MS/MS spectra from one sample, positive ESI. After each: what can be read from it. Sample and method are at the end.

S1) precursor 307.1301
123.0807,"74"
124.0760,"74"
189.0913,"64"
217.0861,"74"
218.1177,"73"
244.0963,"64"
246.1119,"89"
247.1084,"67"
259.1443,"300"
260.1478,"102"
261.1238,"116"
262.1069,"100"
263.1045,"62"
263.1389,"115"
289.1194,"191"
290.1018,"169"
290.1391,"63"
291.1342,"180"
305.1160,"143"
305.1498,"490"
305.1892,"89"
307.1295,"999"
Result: Tentative composition C15H19N2O5+. Estimated probability 0.81. RT = 181 s.
Assigned peaks: 123.0807 = C8H11O+; 124.0760 = C7H10NO+; 189.0913 = C12H13O2+; 217.0861 = C13H13O3+; 218.1177 = C13H16NO2+; 244.0963 = C14H14NO3+; 247.1084 = C13H15N2O3+; 261.1238 = C14H17N2O3+; 262.1069 = C14H16NO4+; 263.1045 = C13H15N2O4+; 263.1389 = C14H19N2O3+; 289.1194 = C15H17N2O4+; 290.1018 = C15H16NO5+; 307.1295 = C15H19N2O5+ (precursor)

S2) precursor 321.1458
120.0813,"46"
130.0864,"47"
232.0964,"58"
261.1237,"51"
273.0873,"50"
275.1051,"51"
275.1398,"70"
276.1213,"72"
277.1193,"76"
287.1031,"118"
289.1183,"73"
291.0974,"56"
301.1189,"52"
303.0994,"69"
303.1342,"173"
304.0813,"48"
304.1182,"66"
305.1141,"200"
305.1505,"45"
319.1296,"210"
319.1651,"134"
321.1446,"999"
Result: Composition C16H21N2O5+; not identified further. Estimated probability 0.98. RT = 182 s.
Assigned peaks: 120.0813 = C8H10N+; 130.0864 = C6H12NO2+; 232.0964 = C13H14NO3+; 261.1237 = C14H17N2O3+; 273.0873 = C14H13N2O4+; 275.1051 = C14H15N2O4+; 275.1398 = C15H19N2O3+; 277.1193 = C14H17N2O4+; 287.1031 = C15H15N2O4+; 289.1183 = C15H17N2O4+; 291.0974 = C14H15N2O5+; 303.1342 = C16H19N2O4+; 304.1182 = C16H18NO5+; 305.1141 = C15H17N2O5+; 321.1446 = C16H21N2O5+ (precursor)

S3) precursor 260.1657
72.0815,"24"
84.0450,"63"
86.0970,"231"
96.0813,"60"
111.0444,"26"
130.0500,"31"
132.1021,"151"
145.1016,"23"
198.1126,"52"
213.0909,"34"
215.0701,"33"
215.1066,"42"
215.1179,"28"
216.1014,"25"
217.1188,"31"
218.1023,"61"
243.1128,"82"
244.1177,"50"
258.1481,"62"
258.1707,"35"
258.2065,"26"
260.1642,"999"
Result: Ion C16H22NO2+, likely [M+H]+ of C16H21NO2; structure open. Estimated probability 0.82. RT = 182 s.
Assigned peaks: 72.0815 = C4H10N+; 84.0450 = C4H6NO+; 86.0970 = C5H12N+; 96.0813 = C6H10N+; 111.0444 = C6H7O2+; 132.1021 = C6H14NO2+; 145.1016 = C11H13+; 215.1066 = C14H15O2+; 260.1642 = C16H22NO2+ (precursor)

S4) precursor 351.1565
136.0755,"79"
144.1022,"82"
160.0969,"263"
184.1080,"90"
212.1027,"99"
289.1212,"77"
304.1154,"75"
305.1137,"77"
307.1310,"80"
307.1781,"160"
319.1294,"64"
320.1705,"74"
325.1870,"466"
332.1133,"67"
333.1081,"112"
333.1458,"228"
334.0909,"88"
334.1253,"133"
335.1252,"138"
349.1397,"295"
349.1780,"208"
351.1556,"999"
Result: Tentative composition C17H23N2O6+. RT = 182 s

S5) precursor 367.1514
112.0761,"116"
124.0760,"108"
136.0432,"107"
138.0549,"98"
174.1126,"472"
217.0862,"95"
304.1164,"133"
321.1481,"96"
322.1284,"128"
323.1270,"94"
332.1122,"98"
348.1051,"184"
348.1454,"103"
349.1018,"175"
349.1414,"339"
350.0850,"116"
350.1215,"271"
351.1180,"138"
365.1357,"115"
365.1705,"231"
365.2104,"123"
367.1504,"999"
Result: Tentative composition C17H23N2O7+. This scan alone may not settle the call. Estimated probability 0.76. RT = 183 s.
Assigned peaks: 112.0761 = C6H10NO+; 124.0760 = C7H10NO+; 138.0549 = C7H8NO2+; 174.1126 = C8H16NO3+; 217.0862 = C13H13O3+; 322.1284 = C16H20NO6+; 349.1414 = C17H21N2O6+; 351.1180 = C16H19N2O7+; 367.1504 = C17H23N2O7+ (precursor)

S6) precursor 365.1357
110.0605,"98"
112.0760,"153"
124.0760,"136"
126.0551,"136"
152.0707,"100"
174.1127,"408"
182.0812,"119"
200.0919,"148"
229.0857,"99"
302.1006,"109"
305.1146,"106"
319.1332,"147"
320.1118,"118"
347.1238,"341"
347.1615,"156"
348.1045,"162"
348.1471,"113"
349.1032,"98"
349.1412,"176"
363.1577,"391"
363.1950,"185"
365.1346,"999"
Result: Tentative composition C17H21N2O7+. Estimated probability 0.83. RT = 183 s.
Assigned peaks: 110.0605 = C6H8NO+; 112.0760 = C6H10NO+; 124.0760 = C7H10NO+; 126.0551 = C6H8NO2+; 152.0707 = C8H10NO2+; 174.1127 = C8H16NO3+; 182.0812 = C9H12NO3+; 200.0919 = C9H14NO4+; 229.0857 = C14H13O3+; 305.1146 = C15H17N2O5+; 347.1238 = C17H19N2O6+; 349.1032 = C16H17N2O7+; 365.1346 = C17H21N2O7+ (precursor)

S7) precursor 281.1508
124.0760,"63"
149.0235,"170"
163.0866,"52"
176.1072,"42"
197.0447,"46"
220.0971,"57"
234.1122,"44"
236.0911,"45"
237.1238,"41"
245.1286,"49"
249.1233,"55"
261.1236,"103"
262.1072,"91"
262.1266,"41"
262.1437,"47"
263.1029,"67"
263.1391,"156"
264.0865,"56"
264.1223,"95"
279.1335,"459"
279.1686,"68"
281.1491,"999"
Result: Composition C14H21N2O4+; not identified further. RT = 184 s

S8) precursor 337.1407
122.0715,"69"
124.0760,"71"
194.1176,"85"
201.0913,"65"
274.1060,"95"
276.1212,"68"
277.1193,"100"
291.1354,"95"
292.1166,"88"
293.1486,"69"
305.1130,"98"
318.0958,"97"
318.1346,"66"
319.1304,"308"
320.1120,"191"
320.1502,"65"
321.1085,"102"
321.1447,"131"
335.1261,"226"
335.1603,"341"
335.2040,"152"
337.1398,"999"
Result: Tentative composition C16H21N2O6+. RT = 184 s

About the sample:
Listed for the study as a whole: Synechococcus, environmental samples
Instrument: Q Exactive HF-X
Preparation in this study: Solid-phase extracted (PPL) marine DOM samples; LC-MS/MS on Q Exactive HF-X, positive ionisation, MS2 acquisition.
Study design: Interlaboratory comparison of LC-MS analysis of marine dissolved organic matter and algal extracts. Runs are replicate injections of DOM samples and blanks from one lab in positive mode.
Method: positive mode, MS2, Q Exactive HF-X
Study: DOM Interlab-LCMS 2021 - lab 18
MassIVE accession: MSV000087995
